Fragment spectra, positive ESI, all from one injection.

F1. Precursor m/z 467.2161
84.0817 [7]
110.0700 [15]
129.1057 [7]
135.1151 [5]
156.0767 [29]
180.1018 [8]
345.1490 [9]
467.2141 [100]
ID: Low-mass fragments fit 156.0767 C6H10N3O2+, 84.0817 C5H10N+. Commonly read as 84.0817 (lysine or pipecolate immonium), though other structures fit. Tentative formulas, best first: C24H32N2NaO6+ (88% of fragment height). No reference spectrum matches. tR 4.5 min.

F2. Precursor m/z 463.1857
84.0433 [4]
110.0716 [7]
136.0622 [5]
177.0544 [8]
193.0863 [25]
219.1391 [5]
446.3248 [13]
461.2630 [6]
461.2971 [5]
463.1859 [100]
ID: The ion is C24H28N2NaO6+. This ion alone may not settle the call. tR 4.8 min.

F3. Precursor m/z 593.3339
343.1663 [58] C19H23N2O4+
344.1733 [100] C19H24N2O4+•
345.1776 [26]
346.1812 [3]
468.2501 [24] C26H34N3O5+ (C7H11NO lost)
469.2567 [21] C26H35N3O5+•
470.2643 [16] C26H36N3O5+ (C7H9NO lost)
471.2688 [4]
591.3200 [2]
593.3340 [46] precursor
ID: Likely formula C33H44N4O6 ([M+H]+, ion C33H45N4O6+). Class: Tetrapyrroles and derivatives. tR 4.8 min.
Possible structures for C33H44N4O6 [M+H]+ (probability): CCC1=C(C)C(=O)NC1CC1=NC(=Cc2[nH]c(CC3NC(=O)C(CC)C3C)c(C)c2CCC(=O)O)C(CCC(=O)O)=C1C (in silico), p=0.12; CCC=C(C)C(Cc1[nH]c(C=C2N=C(CC3NC(=O)C(C)=C3CC)C(C)=C2CCC(=O)O)c(CCC(=O)O)c1C)NC=O, p=0.04; none of these, p=0.84

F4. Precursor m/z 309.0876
180.0827 [4]
205.0773 [5] C14H9N2+ (C3H4O4 lost)
206.0846 [22] C14H10N2+•
207.0905 [7]
208.0779 [2]
217.0746 [3]
232.0633 [3]
234.0827 [3]
235.0852 [9]
263.0826 [100] C16H11N2O2+ (CH2O2 lost)
264.0857 [17]
265.0914 [3]
281.0924 [11] C16H13N2O3+ (CO lost)
309.0897 [7] precursor
ID: Likely Flazin, O=C(O)c1cc2c([nH]c3ccccc32)c(-c2ccc(CO)o2)n1 (C17H12N2O4, [M+H]+). Class: Harmala alkaloids. tR 4.8 min.
Possible structures for C17H12N2O4 [M+H]+ (probability): Flazin, O=C(O)c1cc2c([nH]c3ccccc32)c(-c2ccc(CO)o2)n1, p=0.81; none of these, p=0.19

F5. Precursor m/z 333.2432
81.0702 [7] C6H9+
93.0699 [8] C7H9+
105.0696 [13] C8H9+
107.0846 [10]
109.0997 [7]
119.0856 [7] C9H11+
121.1022 [9] C9H13+
131.0853 [13] C10H11+
133.1016 [14] C10H13+
135.1175 [22] C10H15+ (C11H18O3 lost)
143.0862 [8] C11H11+ (C10H22O3 lost)
145.1016 [29] C11H13+ (C10H20O3 lost)
147.1152 [21]
149.0952 [7]
149.1303 [6]
157.1031 [8]
159.1196 [20]
161.1338 [18] C12H17+ (C9H16O3 lost)
163.1134 [9]
171.1181 [7] C13H15+ (C8H18O3 lost)
173.0959 [6] C12H13O+ (C9H20O2 lost)
173.1328 [11] C13H17+ (C8H16O3 lost)
185.1331 [9] C14H17+ (C7H16O3 lost)
187.1106 [6]
187.1496 [11]
189.1280 [15] C13H17O+ (C8H16O2 lost)
197.1342 [10]
201.1268 [8] C14H17O+ (C7H16O2 lost)
203.1453 [8]
267.2150 [12]
279.2139 [10]
280.2122 [6]
285.2247 [23]
297.2222 [26] C21H29O+ (2 H2O lost)
315.2358 [7]
333.2431 [100] precursor
ID: Tentatively Alfaxalone, CC(=O)C1CCC2C3CCC4CC(O)CCC4(C)C3C(=O)CC12C or a related isomer (C21H32O3, [M+H]+). Class: Steroids and steroid derivatives. tR 4.9 min.
Possible structures for C21H32O3 [M+H]+ (probability): Alfaxalone, CC(=O)C1CCC2C3CCC4CC(O)CCC4(C)C3C(=O)CC12C, p=0.42; CC(=O)C1CCC2C3CCC4CC(O)CCC4(C)C3C3OC3C12C, p=0.06; none of these, p=0.52

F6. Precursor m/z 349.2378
93.0697 [21] C7H9+
105.0706 [33] C8H9+
107.0852 [45] C8H11+
109.1017 [18] C8H13+
119.0863 [35] C9H11+
121.1018 [40] C9H13+
131.0851 [42] C10H11+
133.1012 [60] C10H13+
135.1167 [32] C10H15+
145.1013 [52] C11H13+
147.1170 [64] C11H15+
157.1019 [28] C12H13+ (C9H20O4 lost)
159.1173 [52] C12H15+ (C9H18O4 lost)
161.1333 [27] C12H17+ (C9H16O4 lost)
171.1172 [46] C13H15+ (C8H18O4 lost)
173.1319 [41] C13H17+ (C8H16O4 lost)
183.1180 [24] C14H15+ (C7H18O4 lost)
185.1339 [26] C14H17+ (C7H16O4 lost)
187.1485 [36] C14H19+ (C7H14O4 lost)
197.1342 [25]
199.1490 [20] C15H19+ (C6H14O4 lost)
211.1480 [20]
213.1637 [21] C16H21+ (C5H12O4 lost)
215.1430 [21] C15H19O+ (C6H14O3 lost)
227.1797 [44] C17H23+ (C4H10O4 lost)
245.1912 [19] C17H25O+ (C4H8O3 lost)
253.1961 [44] C19H25+ (C2H8O4 lost)
269.1899 [24] C19H25O+ (C2H8O3 lost)
271.2052 [63] C19H27O+ (C2H6O3 lost)
285.2230 [25] C20H29O+ (CH2O2 + H2O lost)
287.2011 [21] C19H27O2+ (C2H6O2 lost)
289.2172 [100] C19H29O2+ (C2H4O2 lost)
290.2211 [20]
295.2065 [26] C21H27O+ (3 H2O lost)
313.2161 [63] C21H29O2+ (2 H2O lost)
331.2273 [37] C21H31O3+ (H2O lost)
ID: Tentatively CC(=O)C1(O)CCC2C3CCC4CC(O)CCC4(C)C3C(=O)CC21C (C21H32O4, [M+H]+). tR 5.1 min.
Possible structures for C21H32O4 [M+H]+ (probability): CC(=O)C1(O)CCC2C3CCC4CC(O)CCC4(C)C3C(=O)CC21C, p=0.69; CC(=O)C1(O)CCC2C3CC(=O)C4CC(O)CCC4(C)C3CCC21C, p=0.05; CC(=O)OC1CCC2C3CCC4COC(=O)CCC4(C)C3CCC12C, p=0.03; none of these, p=0.23

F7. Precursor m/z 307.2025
83.0854 [4]
105.0704 [3]
108.0800 [2]
119.0844 [2]
122.0966 [71] C8H12N+ (C9H15NO3 lost)
123.1004 [6]
126.0924 [10] C7H12NO+ (C10H15NO2 lost)
136.1106 [3]
164.1074 [14] C10H14NO+ (C7H13NO2 lost)
180.1018 [10] C10H14NO2+ (C7H13NO lost)
181.1052 [2]
182.0822 [2]
182.1181 [100] C10H16NO2+ (C7H11NO lost)
183.1210 [8]
247.1818 [15] C15H23N2O+ (C2H4O2 lost)
248.1861 [3]
ID: Tentative composition C17H27N2O3+. tR 5.1 min.

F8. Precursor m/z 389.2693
81.0705 [9] C6H9+
105.0720 [12]
107.0850 [11] C8H11+
109.1009 [14] C8H13+
119.0852 [16] C9H11+
121.1015 [12] C9H13+
131.0862 [13] C10H11+
133.1011 [26] C10H13+
135.1166 [18] C10H15+
143.0859 [9] C11H11+
145.1017 [22] C11H13+
147.1180 [25] C11H15+
149.1319 [12] C11H17+
157.1025 [12]
159.1176 [61] C12H15+
161.1331 [32] C12H17+
163.1107 [8]
165.1266 [8]
171.1179 [10] C13H15+
173.1343 [16]
175.1129 [8] C12H15O+
177.1285 [11] C12H17O+
185.1340 [15]
195.1377 [9] C12H19O2+ (C12H18O2 lost)
199.1498 [22]
213.1627 [14]
227.1458 [8]
229.1595 [12] C16H21O+ (C8H16O3 lost)
245.1546 [9] C16H21O2+ (C8H16O2 lost)
335.2391 [24] C24H31O+ (3 H2O lost)
337.2527 [19]
353.2490 [33] C24H33O2+ (2 H2O lost)
355.2651 [100]
356.2654 [18]
371.2574 [11] C24H35O3+ (H2O lost)
373.2741 [18]
ID: The ion is C24H37O4+. Class: Steroids and steroid derivatives. tR 5.6 min.

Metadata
Organism or sample type: Rattus norvegicus
MS platform: impact
This injection: material: cecal content; method: C18 reversed-phase UHPLC, positive mode, Bruker maXis Impact
